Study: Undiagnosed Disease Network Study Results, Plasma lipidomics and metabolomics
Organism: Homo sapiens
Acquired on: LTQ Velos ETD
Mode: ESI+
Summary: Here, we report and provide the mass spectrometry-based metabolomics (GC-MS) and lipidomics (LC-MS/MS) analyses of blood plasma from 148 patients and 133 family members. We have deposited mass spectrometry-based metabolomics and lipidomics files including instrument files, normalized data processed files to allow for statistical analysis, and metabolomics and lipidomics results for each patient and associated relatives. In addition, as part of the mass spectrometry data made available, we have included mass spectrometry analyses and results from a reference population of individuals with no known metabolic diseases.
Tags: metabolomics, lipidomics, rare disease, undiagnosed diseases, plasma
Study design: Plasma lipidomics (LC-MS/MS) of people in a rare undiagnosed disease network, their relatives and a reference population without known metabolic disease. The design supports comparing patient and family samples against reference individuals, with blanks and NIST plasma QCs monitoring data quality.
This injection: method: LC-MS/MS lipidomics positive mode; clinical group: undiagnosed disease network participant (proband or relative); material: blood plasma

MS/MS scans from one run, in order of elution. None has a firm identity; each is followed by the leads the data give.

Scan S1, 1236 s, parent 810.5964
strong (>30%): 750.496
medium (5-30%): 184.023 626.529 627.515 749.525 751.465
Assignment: Ion formula probably C46H85NO8P+. This scan alone may not settle the call. Much of the strong signal is not assigned to this ion.

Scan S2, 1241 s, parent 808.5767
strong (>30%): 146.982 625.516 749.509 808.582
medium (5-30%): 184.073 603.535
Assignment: Fragments: 749.509 C41H75NaO8P+, 146.982 C2H5NaO4P+. Ion formula probably C44H84NNaO8P+. Class: Glycerophospholipids.

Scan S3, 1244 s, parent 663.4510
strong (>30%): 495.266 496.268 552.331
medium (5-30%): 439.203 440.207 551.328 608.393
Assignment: Assigned ions: 551.328 C34H48O4P+, 495.266 C30H40O4P+. [M+H]+ of C42H63O4P, probably Tris(2,4-di-tert-butylphenyl)phosphate, CC(C)(C)c1ccc(OP(=O)(Oc2ccc(C(C)(C)C)cc2C(C)(C)C)Oc2ccc(C(C)(C)C)cc2C(C)(C)C)c(C(C)(C)C)c1.

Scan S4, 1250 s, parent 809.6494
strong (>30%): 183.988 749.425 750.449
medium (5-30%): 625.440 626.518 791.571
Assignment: Ion formula probably C47H90N2O6P+. This scan alone may not settle the call. Much of the strong signal is not assigned to this ion.

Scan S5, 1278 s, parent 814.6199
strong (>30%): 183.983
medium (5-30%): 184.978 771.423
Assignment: Ion formula probably C46H87NO8P+. The selected precursor is its M+2 isotope peak.

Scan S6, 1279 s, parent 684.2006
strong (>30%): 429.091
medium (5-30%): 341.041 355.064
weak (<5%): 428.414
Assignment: Likely siloxane background ion. This scan alone may not settle the call.

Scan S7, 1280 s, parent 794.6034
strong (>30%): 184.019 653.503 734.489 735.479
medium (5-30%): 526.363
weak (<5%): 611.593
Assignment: Ion formula probably C46H85NO7P+. This scan alone may not settle the call. Much of the strong signal is not assigned to this ion.

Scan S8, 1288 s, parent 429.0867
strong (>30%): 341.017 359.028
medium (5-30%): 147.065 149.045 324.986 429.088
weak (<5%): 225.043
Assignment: Likely siloxane background ion.

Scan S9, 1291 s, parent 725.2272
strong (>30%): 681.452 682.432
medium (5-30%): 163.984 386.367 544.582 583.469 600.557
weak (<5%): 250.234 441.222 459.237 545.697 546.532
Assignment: Ion formula probably C33H41O18+. This scan alone may not settle the call. Much of the strong signal is not assigned to this ion.

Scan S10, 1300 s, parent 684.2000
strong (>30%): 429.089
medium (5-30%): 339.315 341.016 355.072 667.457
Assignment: Likely siloxane background ion. This scan alone may not settle the call.

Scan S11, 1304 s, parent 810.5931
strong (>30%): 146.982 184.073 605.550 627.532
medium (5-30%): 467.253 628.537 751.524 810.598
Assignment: Neutral losses: C3H9N to 751.524. Ion formula probably C46H85NO8P+. This scan alone may not settle the call.

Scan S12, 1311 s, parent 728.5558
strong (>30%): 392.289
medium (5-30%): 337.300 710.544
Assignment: Ion formula probably C41H79NO7P+.

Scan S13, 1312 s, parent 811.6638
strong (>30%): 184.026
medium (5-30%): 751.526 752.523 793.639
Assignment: Ion formula probably C47H92N2O6P+.

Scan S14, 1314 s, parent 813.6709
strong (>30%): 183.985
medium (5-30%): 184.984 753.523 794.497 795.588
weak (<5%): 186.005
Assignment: Ion formula probably C47H92N2O6P+. The selected precursor is its M+2 isotope peak.

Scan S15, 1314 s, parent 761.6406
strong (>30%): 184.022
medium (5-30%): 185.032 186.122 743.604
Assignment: Ion formula probably C43H88N2O6P+. The selected precursor is its M+2 isotope peak.

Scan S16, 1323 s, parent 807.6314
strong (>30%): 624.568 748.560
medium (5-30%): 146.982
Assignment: Neutral losses: C3H9N to 748.560. Main product ions: 748.560 C42H80NNaO6P+, 146.982 C2H5NaO4P+. Tentatively the lipid SM 40:2;O2 (C45H89N2O6P, [M+Na]+).

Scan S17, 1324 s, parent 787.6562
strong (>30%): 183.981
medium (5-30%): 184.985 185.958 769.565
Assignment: Ion formula probably C45H90N2O6P+. The selected precursor is its M+2 isotope peak.

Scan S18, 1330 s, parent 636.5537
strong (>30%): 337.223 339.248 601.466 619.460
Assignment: Ion formula probably C39H74NO5+. This scan alone may not settle the call. Much of the strong signal is not assigned to this ion.

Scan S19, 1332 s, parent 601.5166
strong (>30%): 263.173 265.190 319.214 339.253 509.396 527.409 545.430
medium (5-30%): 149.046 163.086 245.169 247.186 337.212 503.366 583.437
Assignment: Ion formula probably C39H69O4+. This scan alone may not settle the call. Much of the strong signal is not assigned to this ion.

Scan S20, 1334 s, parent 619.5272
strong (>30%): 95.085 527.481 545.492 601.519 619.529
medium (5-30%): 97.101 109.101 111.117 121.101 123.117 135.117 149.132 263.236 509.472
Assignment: Neutral losses: H2O to 601.519. Peaks explained: 601.519 C39H69O4+, 545.492 C36H65O3+, 527.481 C36H63O2+, 109.101 C8H13+, 97.101 C7H13+, 95.085 C7H11+. Ion C39H71O5+, likely [M+H]+ of C39H70O5; structure open.

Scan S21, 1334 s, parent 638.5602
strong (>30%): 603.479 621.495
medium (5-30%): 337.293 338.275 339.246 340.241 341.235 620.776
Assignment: Ion formula probably C39H74NO5+. The selected precursor is its M+2 isotope peak.

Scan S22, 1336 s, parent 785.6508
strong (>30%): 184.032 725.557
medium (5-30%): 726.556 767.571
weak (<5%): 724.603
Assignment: Ion formula probably C45H90N2O6P+. This scan alone may not settle the call.

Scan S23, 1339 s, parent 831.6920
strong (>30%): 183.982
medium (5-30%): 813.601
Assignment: Ion formula probably C47H96N2O7P+. This scan alone may not settle the call. Much of the strong signal is not assigned to this ion.

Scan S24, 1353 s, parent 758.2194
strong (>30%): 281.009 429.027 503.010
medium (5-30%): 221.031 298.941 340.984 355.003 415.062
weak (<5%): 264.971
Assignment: Likely siloxane background ion. This scan alone may not settle the call.

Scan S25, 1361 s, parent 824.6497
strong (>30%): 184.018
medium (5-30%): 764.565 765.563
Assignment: Ion formula probably C48H91NO7P+. This scan alone may not settle the call.

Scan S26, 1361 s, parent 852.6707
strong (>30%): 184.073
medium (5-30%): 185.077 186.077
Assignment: Tentatively the lipid PC O-42:5 (C50H92NO7P, [M+H]+). The selected precursor is its M+2 isotope peak.

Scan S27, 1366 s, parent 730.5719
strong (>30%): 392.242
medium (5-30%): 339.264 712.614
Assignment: Ion formula probably C41H81NO7P+.

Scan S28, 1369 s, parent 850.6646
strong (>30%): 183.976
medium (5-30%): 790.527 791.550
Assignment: Tentatively the lipid PC 42:3 (C50H94NO8P, [M+H-H2O]+). This scan alone may not settle the call.

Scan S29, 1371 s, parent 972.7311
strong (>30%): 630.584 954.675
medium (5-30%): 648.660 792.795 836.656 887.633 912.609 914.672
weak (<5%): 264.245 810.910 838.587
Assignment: Ion formula probably C54H102NO13+. This scan alone may not settle the call.
